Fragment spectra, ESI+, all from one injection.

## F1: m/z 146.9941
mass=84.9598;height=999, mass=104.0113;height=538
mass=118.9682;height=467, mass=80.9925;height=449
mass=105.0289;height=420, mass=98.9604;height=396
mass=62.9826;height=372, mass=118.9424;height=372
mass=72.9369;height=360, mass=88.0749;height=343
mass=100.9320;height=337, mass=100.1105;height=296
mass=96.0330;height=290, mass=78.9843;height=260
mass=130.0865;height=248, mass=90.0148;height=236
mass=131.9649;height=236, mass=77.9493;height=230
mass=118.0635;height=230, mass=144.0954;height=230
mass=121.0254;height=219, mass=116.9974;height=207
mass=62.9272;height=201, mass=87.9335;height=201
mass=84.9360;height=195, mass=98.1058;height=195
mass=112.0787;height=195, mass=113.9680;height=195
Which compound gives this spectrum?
Unassigned. Observed at 13.7 min.

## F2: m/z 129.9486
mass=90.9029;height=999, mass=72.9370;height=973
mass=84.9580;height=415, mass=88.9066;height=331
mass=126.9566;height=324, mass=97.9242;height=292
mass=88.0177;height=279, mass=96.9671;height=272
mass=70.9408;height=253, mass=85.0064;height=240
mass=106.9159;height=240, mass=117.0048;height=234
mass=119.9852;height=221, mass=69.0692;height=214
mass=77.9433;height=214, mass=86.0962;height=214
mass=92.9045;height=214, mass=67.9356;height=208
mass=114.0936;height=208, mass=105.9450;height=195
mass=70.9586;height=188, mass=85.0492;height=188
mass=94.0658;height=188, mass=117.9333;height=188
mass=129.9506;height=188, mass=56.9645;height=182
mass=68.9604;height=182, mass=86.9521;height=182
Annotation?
No confident match or formula. Observed at 13.9 min.

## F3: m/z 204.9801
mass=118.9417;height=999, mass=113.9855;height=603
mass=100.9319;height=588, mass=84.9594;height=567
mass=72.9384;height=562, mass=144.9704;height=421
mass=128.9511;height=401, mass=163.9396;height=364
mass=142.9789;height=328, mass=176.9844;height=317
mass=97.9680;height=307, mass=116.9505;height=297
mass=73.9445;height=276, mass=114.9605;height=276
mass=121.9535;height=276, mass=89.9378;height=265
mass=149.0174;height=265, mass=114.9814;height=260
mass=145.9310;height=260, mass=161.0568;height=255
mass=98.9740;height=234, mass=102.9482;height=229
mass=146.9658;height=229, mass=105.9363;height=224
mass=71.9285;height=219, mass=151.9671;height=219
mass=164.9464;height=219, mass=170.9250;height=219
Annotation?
Neutral losses: CO to 176.9844, C5H8O4 to 72.9384. Observed at 14.0 min.

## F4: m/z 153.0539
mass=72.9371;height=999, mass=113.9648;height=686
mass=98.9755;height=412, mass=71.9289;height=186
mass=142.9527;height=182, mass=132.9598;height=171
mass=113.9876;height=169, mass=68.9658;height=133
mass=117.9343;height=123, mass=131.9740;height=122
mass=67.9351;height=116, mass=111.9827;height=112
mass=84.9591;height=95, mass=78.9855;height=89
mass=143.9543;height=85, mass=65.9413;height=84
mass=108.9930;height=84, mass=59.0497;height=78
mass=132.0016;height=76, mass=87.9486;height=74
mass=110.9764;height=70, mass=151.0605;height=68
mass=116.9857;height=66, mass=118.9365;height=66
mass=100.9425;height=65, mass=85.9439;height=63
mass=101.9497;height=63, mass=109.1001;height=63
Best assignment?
Not annotated. Observed at 14.0 min.

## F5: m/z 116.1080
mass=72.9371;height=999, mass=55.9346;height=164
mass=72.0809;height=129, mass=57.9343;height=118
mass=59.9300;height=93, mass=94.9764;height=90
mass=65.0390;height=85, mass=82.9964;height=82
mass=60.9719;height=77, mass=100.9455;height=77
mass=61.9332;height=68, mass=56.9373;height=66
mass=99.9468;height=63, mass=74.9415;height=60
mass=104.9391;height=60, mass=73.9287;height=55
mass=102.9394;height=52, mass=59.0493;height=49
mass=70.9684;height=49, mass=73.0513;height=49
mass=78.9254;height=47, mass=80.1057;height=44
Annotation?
No confident match or formula. Observed at 14.0 min.

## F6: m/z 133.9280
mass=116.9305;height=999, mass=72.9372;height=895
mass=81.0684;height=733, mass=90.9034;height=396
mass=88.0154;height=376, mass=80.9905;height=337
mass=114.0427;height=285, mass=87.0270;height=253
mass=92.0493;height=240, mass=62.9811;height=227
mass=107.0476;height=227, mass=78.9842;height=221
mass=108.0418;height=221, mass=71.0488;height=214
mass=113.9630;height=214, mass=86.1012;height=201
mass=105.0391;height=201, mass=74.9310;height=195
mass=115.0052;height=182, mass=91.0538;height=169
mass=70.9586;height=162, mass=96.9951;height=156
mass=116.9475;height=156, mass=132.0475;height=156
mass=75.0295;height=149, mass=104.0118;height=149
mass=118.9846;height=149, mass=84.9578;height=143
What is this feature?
No annotation. Observed at 14.1 min.

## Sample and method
Run type: blank
Title: 20200311 Pseudomonas psychrophila sp JB418 MS2
